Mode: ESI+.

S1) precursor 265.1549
strong (>30%): 72.081 [C4H10N+ from *CCCCN] 177.055 [C10H9O3+ feruloyl acylium]
medium (5-30%): 107.049 [C7H7O+] 180.994 120.081 [C8H10N+] 222.022 145.029 [C9H5O2+] 265.159 92.882
weak (<5%): 55.055 [C4H7+]
ID: Likely Feruloylputrescine, COc1cc(C=CC(=O)NCCCCN)ccc1O (C14H20N2O3, [M+H]+). Class: Cinnamic acids and derivatives. Confidence 0.90. tR 109 s.
Possible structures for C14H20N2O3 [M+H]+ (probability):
- Feruloylputrescine, COc1cc(C=CC(=O)NCCCCN)ccc1O, p=90%
- other, p=10%

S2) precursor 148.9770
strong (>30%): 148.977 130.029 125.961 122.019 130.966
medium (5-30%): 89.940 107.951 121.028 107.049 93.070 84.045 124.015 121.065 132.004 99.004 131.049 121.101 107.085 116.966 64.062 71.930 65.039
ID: Probably not a sample metabolite as such: iron adduct ion, FeC2H7NO3+. Confidence 0.97. tR 110 s.

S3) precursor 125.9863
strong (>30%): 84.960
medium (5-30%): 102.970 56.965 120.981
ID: Probably not a sample metabolite as such: calcium adduct ion, CaC3H4NO2+. Confidence 0.65. tR 112 s.

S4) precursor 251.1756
strong (>30%): 251.176 [C14H23N2O2+ (precursor)]
medium (5-30%): 165.066 [C8H9N2O2+] 151.124 [C9H15N2+]
ID: Ion formula probably C14H23N2O2+. A better scan would help confirm this. Confidence 0.87. tR 115 s.

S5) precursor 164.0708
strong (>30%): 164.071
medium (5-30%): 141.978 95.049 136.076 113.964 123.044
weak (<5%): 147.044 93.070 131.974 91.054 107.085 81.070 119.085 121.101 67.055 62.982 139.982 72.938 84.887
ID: Ion formula probably C9H10NO2+. A better scan would help confirm this. tR 115 s.

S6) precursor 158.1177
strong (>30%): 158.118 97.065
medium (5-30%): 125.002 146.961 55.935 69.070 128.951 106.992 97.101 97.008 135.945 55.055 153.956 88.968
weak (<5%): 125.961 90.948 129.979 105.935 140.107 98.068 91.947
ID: The ion is C8H16NO2+. A better scan would help confirm this. tR 116 s.

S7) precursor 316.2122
strong (>30%): 102.091 [C5H12NO+] 316.211 [C16H30NO5+ (precursor)]
medium (5-30%): 123.116 [C9H15+] 84.081 [C5H10N+] 81.070 [C6H9+] 62.060 [C2H8NO+] 211.110
weak (<5%): 304.336 70.030 115.039 [C5H7O3+]
ID: Ion C16H30NO5+, likely [M+H]+ of C16H29NO5; structure open. Class: Fatty Acyls. Confidence 0.89. tR 116 s.
Possible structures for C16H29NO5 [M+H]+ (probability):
- COC(=O)CCC(=O)OCCN1C(C)(C)CC(O)CC1(C)C, p=11%
- CC1(C)CC(OC(=O)CCCC(=O)O)CC(C)(C)N1CCO (in silico), p=3%
- COC(=O)CCC(=O)OC1CC(C)(C)N(CCO)C(C)(C)C1 (in silico), p=3%
- other, p=83%

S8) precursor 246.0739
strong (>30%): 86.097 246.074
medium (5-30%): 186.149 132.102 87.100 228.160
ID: Fragments with one fitting formula: 132.102 C6H14NO2+, 86.097 C5H12N+. Candidate ion formulas, none certain: C6H17NO7P+ (54% of fragment height). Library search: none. tR 117 s.

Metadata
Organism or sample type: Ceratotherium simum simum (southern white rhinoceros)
Acquired on: Q Exactive
Sample: setting: zoo; extract: methanol-water (1:1); latitude and longitude as deposited: 32.88 N, 117.23 W; sex: female; material: feces; health: healthy; method: C18 reverse phase, positive ESI, Q Exactive
Project: SD Zoo - Rhino fecal samples 2019
Keywords: Rhino, fecal
Accession: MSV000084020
